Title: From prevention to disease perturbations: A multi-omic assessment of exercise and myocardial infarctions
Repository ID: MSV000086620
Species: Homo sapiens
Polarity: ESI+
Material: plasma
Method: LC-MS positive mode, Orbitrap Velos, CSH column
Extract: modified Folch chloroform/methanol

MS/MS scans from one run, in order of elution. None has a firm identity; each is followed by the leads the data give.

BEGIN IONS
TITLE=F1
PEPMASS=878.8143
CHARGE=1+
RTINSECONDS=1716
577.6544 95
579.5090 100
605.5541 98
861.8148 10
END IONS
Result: Ion formula C55H108NO6+; adduct and structure open. A better scan would help confirm this.

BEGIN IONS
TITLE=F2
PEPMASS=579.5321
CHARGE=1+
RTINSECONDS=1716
95.0853 61 C7H11+
96.0886 6
97.1009 25 C7H13+
109.1011 45 C8H13+
110.1044 5
111.1167 12 C8H15+
121.1011 4 C9H13+
123.1169 26 C9H15+
135.1169 4 C10H15+
137.1326 13 C10H17+
151.1482 5 C11H19+
239.2371 17 C16H31O+
267.2685 9 C18H35O+
579.5339 100 C37H71O4+ precursor
END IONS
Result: Best ion formula, uncertain: C37H71O4+.

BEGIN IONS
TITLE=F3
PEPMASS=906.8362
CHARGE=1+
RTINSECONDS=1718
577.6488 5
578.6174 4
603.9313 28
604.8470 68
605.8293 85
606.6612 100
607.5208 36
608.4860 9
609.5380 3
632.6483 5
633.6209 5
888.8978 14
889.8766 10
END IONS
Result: Best ion formula, uncertain: C57H110NO6+. The selected precursor is its M+2 isotope peak.

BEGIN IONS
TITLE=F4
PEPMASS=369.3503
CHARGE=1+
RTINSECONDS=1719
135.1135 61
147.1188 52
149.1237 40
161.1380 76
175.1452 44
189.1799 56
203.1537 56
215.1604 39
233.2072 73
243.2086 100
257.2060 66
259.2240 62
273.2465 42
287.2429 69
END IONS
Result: Best ion formula, uncertain: C27H45+. A better scan would help confirm this. Some main peaks are unassigned, so the spectrum may be mixed.

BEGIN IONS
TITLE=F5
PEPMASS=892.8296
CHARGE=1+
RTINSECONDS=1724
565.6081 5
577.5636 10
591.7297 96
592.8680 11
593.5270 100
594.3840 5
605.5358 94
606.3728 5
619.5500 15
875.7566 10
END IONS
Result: Best ion formula, uncertain: C56H110NO6+.

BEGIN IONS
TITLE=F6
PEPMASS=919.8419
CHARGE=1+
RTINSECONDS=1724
591.5393 31
592.5393 33
603.5245 39
604.5283 36 C38H70NO4+
605.5341 16
606.5038 14
617.5522 13 C40H73O4+
618.5739 17
619.5902 90
620.5619 100 C39H74NO4+
631.5528 24 C40H73NO4+•
632.5667 28
901.7943 12
902.8275 27
END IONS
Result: Best ion formula, uncertain: C57H111N2O6+. Class: Fatty Acyls. (p = 0.71)

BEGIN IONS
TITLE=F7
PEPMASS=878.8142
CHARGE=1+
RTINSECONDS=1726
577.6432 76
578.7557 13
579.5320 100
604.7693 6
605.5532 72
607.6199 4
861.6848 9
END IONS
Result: C55H108NO6+; most likely C55H104O6 as [M+NH4]+. No structure assigned.

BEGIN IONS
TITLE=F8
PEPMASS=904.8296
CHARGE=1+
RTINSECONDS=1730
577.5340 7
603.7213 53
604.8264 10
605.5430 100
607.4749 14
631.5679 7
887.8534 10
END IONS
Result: Ion formula C57H110NO6+; adduct and structure open.

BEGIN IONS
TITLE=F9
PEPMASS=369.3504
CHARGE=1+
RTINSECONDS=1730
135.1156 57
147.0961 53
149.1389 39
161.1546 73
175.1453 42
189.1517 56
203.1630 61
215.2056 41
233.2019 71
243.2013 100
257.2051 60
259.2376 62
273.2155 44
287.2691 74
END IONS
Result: Best ion formula, uncertain: C27H45+. A better scan would help confirm this. Some main peaks are unassigned, so the spectrum may be mixed.

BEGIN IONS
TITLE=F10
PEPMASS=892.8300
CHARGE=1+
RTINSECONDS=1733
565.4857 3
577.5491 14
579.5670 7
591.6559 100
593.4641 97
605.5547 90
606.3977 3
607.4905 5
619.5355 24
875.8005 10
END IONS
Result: Best ion formula, uncertain: C56H110NO6+.

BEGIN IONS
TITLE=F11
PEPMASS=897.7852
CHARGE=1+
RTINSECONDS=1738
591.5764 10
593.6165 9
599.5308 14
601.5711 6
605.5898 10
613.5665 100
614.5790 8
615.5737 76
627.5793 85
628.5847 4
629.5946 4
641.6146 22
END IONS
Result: Best ion formula, uncertain: C56H106NaO6+. A better scan would help confirm this.

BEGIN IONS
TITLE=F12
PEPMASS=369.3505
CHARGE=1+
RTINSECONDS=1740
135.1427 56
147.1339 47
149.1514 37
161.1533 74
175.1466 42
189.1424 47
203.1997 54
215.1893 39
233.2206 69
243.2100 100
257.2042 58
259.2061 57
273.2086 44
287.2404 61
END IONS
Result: Best ion formula, uncertain: C27H45+. Some main peaks are unassigned, so the spectrum may be mixed.

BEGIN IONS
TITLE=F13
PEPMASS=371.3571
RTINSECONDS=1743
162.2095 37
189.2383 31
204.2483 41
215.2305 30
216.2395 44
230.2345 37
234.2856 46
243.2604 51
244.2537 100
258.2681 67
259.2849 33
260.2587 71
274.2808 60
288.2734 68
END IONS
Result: Best ion formula, uncertain: C27H45+. The selected precursor is its M+2 isotope peak.

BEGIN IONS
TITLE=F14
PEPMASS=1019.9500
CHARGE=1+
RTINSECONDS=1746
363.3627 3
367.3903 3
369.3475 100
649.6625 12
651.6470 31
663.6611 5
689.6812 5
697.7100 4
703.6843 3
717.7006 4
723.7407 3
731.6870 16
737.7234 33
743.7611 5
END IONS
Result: Best ion formula, uncertain: C72H123O2+. A better scan would help confirm this. Some main peaks are unassigned, so the spectrum may be mixed.

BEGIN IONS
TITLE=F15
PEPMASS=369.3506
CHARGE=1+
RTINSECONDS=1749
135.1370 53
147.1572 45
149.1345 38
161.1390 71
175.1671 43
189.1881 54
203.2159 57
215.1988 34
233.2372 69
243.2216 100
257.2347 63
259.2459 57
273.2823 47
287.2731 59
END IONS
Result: Best ion formula, uncertain: C27H45+. A better scan would help confirm this. Some main peaks are unassigned, so the spectrum may be mixed.
